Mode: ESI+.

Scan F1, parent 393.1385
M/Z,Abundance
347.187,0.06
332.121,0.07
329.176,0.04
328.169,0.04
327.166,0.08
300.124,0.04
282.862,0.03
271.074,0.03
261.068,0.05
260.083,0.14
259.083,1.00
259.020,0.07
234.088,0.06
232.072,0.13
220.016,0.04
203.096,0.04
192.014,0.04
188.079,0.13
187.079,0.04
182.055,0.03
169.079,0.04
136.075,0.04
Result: [M+H]+ of C17H20N4O7; a weak lead is Riboflavol, Cc1cc2nc3c(=O)n(O)c(=O)nc-3n(CC(O)C(O)C(O)CO)c2cc1C or something close to it. RT = 3.0 min.
Assigned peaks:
136.075 = C8H10NO+
232.072 = C11H10N3O3+ (C6H11NO4 lost)
332.121 = C16H18N3O5+ (CH3NO2 lost)
Candidates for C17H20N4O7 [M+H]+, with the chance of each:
Riboflavol, Cc1cc2nc3c(=O)n(O)c(=O)nc-3n(CC(O)C(O)C(O)CO)c2cc1C 0.37
Cc1cc2nc3c(=O)[nH]c(=O)nc-3n(CC(O)C(O)C(O)CO)c2cc1CO 0.21
COc1cc2c(cc1C)nc1c(=O)[nH]c(=O)nc-1n2CC(O)C(O)C(O)CO 0.08
not listed 0.34

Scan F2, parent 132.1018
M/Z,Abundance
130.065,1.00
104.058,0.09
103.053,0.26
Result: Best ion formula, uncertain: C6H14NO2+. Much of the strong signal is not assigned to this ion. RT = 0.7 min

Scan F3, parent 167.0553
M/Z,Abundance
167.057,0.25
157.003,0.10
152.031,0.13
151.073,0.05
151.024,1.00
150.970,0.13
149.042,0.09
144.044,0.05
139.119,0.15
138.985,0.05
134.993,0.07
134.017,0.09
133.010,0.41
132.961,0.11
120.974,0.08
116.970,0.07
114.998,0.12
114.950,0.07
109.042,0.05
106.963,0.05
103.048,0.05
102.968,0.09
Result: Best ion formula, uncertain: C5H11O6+. A better scan would help confirm this. RT = 3.2 min.
Assigned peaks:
151.024 = C4H7O6+ (CH4 lost)
Candidates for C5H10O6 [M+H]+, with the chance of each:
Xylonic acid, O=C(O)C(O)C(O)C(O)CO 0.25
Xylan,Birch, OC1OC(O)C(O)C(O)C1O 0.03
not listed 0.72

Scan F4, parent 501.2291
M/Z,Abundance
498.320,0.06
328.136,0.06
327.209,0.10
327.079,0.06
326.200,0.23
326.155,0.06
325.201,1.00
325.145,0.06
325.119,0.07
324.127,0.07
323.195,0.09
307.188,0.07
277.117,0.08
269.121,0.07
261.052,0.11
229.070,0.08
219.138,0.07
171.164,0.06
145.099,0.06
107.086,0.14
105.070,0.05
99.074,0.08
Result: Best ion formula, uncertain: C26H38NaO6S+. This ion alone may not settle the call. RT = 3.7 min.
Assigned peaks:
105.070 = C8H9+
107.086 = C8H11+
219.138 = C14H19O2+
229.070 = C10H13O6+
269.121 = C14H21O3S+
277.117 = C17H18NaO2+
323.195 = C20H28NaO2+ (C6H10O4S lost)

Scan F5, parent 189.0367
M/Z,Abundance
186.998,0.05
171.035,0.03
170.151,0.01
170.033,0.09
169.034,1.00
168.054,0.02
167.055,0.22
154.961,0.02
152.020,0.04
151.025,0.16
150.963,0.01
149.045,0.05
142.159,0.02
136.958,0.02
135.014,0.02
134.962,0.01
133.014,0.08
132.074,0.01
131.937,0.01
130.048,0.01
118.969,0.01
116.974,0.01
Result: Best ion formula, uncertain: C5H10NaO6+. This ion alone may not settle the call. Much of the strong signal is not assigned to this ion. RT = 3.2 min

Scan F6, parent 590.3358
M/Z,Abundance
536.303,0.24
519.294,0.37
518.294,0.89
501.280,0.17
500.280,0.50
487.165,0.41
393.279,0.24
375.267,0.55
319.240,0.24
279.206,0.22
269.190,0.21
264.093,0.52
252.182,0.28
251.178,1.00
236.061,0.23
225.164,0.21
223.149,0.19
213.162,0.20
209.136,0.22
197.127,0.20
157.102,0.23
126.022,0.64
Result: Best ion formula, uncertain: C29H52NO9S+. This ion alone may not settle the call. RT = 3.8 min.
Assigned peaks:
126.022 = C2H8NO3S+
213.162 = C16H21+
225.164 = C17H21+
251.178 = C19H23+
319.240 = C24H31+
375.267 = C27H35O+
518.294 = C29H44NO5S+ (H8O4 lost)
519.294 = C26H47O8S+ (C3H5NO lost)
536.303 = C29H46NO6S+ (3 H2O lost)

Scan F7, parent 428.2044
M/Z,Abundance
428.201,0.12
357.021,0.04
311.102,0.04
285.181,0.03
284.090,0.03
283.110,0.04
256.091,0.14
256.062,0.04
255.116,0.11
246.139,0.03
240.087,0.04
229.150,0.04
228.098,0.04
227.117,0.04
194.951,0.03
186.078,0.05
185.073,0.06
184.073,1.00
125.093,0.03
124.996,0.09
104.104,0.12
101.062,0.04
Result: A weak lead: LPC 9:1;O2, C17H34NO9P, [M+H]+. RT = 2.9 min.
Assigned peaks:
228.098 = C7H19NO5P+
283.110 = C14H20O4P+ (C3H15NO5 lost)
428.201 = precursor

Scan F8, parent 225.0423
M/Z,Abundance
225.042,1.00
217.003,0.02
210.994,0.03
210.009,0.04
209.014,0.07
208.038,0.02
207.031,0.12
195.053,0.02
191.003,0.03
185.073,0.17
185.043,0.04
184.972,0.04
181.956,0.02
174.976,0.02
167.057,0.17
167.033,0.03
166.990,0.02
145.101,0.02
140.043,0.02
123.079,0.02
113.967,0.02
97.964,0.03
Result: Precursor loses H2O to 207.031. RT = 3.5 min

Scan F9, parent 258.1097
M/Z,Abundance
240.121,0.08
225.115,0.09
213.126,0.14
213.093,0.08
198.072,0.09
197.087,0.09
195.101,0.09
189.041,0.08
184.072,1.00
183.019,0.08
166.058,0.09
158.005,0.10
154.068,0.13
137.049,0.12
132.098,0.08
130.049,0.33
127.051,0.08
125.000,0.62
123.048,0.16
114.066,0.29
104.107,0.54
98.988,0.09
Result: Best ion formula, uncertain: C8H21NO6P+. RT = 0.4 min.
Assigned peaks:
104.107 = C5H14NO+ (C3H7O5P lost)
125.000 = C2H6O4P+ (C6H15NO2 lost)
127.051 = C3H12O3P+ (C5H9NO3 lost)
130.049 = C5H8NO3+ (C3H13O3P lost)
184.072 = C5H15NO4P+ (C3H6O2 lost)

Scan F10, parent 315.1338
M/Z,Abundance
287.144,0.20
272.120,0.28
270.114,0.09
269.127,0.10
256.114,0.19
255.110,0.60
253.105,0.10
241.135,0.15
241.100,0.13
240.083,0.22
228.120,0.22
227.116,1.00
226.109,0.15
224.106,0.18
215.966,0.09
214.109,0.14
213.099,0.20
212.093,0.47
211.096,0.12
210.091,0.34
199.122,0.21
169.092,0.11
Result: C17H19N2O4+; most likely C17H18N2O4 as [M+H]+. No structure assigned. RT = 3.8 min.
Assigned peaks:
199.122 = C13H15N2+ (C4H4O4 lost)
210.091 = C14H12NO+ (C3H7NO3 lost)
224.106 = C15H14NO+ (C2H5NO3 lost)
227.116 = C14H15N2O+ (C3H4O3 lost)
255.110 = C15H15N2O2+ (C2H4O2 lost)
269.127 = C16H17N2O2+ (CH2O2 lost)

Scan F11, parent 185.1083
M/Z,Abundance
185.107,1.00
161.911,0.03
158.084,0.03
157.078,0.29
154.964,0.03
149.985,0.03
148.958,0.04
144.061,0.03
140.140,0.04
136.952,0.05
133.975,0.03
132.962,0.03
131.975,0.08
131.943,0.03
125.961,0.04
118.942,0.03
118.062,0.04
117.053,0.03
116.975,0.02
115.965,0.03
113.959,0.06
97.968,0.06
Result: Composition C12H13N2+; not identified further. A better scan would help confirm this. RT = 2.5 min

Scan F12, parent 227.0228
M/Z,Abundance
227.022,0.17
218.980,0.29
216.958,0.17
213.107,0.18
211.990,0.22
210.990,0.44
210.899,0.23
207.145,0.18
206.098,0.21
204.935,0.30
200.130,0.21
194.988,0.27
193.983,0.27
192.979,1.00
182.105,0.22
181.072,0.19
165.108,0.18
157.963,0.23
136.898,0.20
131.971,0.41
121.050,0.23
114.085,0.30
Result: Reads as inorganic or metal-containing ion. A better scan would help confirm this. RT = 2.5 min

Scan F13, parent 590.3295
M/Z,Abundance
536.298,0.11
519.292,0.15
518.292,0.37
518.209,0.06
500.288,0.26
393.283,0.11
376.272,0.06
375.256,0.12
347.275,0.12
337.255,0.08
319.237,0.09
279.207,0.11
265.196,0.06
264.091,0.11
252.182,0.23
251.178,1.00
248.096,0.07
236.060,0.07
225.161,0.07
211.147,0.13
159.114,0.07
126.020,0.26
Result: Best ion formula, uncertain: C29H52NO9S+. This ion alone may not settle the call. RT = 3.8 min.
Assigned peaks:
211.147 = C16H19+
225.161 = C17H21+
251.178 = C19H23+
264.091 = C10H18NO5S+
375.256 = C20H39O4S+
518.292 = C29H44NO5S+ (H8O4 lost)
519.292 = C26H47O8S+ (C3H5NO lost)

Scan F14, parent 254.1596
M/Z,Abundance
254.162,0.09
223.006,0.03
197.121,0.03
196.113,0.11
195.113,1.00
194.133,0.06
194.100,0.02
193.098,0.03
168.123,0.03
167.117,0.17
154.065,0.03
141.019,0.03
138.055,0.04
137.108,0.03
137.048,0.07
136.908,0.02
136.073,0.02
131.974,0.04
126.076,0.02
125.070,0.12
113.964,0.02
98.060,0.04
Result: [M+H]+ of C11H19N5O2; a weak lead is Verpacamide A, NC(N)=NCCCC1NC(=O)C2CCCN2C1=O or something close to it. A better scan would help confirm this. RT = 0.5 min.
Assigned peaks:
125.070 = C6H9N2O+ (C5H11N3O lost)
138.055 = C7H8NO2+ (C4H12N4 lost)
167.117 = C9H15N2O+ (C2H5N3O lost)
195.113 = C10H15N2O2+ (CH5N3 lost)
254.162 = precursor
Candidates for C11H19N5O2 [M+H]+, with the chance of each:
Verpacamide A, NC(N)=NCCCC1NC(=O)C2CCCN2C1=O 0.57
not listed 0.43

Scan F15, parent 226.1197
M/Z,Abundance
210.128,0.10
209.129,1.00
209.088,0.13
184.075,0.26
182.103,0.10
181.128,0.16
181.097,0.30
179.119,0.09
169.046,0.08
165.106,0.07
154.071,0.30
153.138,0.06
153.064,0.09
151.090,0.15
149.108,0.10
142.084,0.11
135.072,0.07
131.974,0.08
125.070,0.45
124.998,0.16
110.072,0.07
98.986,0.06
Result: Composition C8H21NO4P+; not identified further. A better scan would help confirm this. Much of the strong signal is not assigned to this ion. RT = 0.4 min

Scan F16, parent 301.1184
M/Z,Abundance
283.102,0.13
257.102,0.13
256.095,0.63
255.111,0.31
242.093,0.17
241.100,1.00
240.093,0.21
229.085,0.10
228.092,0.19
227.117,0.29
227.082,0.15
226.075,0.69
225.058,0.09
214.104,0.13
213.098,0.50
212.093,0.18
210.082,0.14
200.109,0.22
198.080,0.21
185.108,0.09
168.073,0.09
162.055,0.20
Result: Best ion formula, uncertain: C16H17N2O4+. A better scan would help confirm this. RT = 3.3 min

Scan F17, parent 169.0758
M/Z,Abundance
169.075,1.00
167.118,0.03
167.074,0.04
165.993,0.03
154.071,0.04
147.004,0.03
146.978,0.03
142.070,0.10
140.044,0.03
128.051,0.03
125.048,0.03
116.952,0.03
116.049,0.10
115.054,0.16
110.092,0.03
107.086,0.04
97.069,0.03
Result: C11H9N2+; most likely C11H8N2 as [M+H]+. No structure assigned. RT = 2.6 min

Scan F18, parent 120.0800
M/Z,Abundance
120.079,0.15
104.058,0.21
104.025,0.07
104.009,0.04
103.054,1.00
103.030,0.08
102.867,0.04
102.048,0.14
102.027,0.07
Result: Best ion formula, uncertain: C8H10N+. A better scan would help confirm this. RT = 0.6 min.
Assigned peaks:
103.054 = C8H7+ (NH3 lost)
120.079 = precursor

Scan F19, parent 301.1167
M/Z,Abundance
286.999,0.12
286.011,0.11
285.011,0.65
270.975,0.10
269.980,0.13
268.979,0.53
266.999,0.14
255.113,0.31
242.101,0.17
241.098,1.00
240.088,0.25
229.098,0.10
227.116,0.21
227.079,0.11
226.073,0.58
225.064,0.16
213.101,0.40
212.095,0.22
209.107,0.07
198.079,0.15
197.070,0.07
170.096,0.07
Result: C16H17N2O4+; most likely C16H16N2O4 as [M+H]+. No structure assigned. RT = 3.7 min.
Assigned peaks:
170.096 = C12H12N+ (C4H5NO4 lost)
197.070 = C12H9N2O+ (C4H8O3 lost)
209.107 = C14H13N2+ (C2H4O4 lost)
213.101 = C13H13N2O+ (C3H4O3 lost)
225.064 = C13H9N2O2+ (C3H8O2 lost)
227.116 = C14H15N2O+ (C2H2O3 lost)
229.098 = C13H13N2O2+ (C3H4O2 lost)
241.098 = C14H13N2O2+ (C2H4O2 lost)
255.113 = C15H15N2O2+ (CH2O2 lost)

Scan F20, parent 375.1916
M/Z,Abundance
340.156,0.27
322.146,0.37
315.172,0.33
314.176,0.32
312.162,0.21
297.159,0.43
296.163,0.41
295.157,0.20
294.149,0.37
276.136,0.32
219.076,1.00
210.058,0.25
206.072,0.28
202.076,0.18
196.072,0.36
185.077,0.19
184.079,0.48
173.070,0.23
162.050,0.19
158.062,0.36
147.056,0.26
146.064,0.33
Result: Best ion formula, uncertain: C20H27N2O5+. RT = 3.7 min.
Assigned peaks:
147.056 = C8H7N2O+
173.070 = C10H9N2O+
219.076 = C11H11N2O3+ (C9H16O2 lost)
276.136 = C19H18NO+ (CH9NO4 lost)
294.149 = C19H20NO2+ (CH7NO3 lost)
296.163 = C19H22NO2+ (CH5NO3 lost)
297.159 = C18H21N2O2+ (C2H6O3 lost)
314.176 = C19H24NO3+ (CH3NO2 lost)
315.172 = C18H23N2O3+ (C2H4O2 lost)
340.156 = C20H22NO4+ (H2O + NH3 lost)

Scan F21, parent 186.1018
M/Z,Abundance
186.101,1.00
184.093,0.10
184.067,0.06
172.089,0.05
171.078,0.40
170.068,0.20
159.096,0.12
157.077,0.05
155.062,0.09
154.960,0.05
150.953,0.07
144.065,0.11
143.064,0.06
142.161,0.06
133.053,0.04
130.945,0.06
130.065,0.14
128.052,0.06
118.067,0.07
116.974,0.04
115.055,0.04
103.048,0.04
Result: Composition C11H12N3+; not identified further. A better scan would help confirm this. RT = 3.8 min

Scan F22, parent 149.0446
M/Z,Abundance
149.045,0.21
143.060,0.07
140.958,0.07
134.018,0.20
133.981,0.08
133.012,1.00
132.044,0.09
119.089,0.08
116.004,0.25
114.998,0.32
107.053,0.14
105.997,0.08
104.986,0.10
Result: Best ion formula, uncertain: C5H9O5+. A better scan would help confirm this. RT = 3.2 min

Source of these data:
Source given for the study: animalia
Instrument: maXis
Preparation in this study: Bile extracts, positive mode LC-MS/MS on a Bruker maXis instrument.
Material: bile
Method: positive mode LC-MS/MS, maXis
Study: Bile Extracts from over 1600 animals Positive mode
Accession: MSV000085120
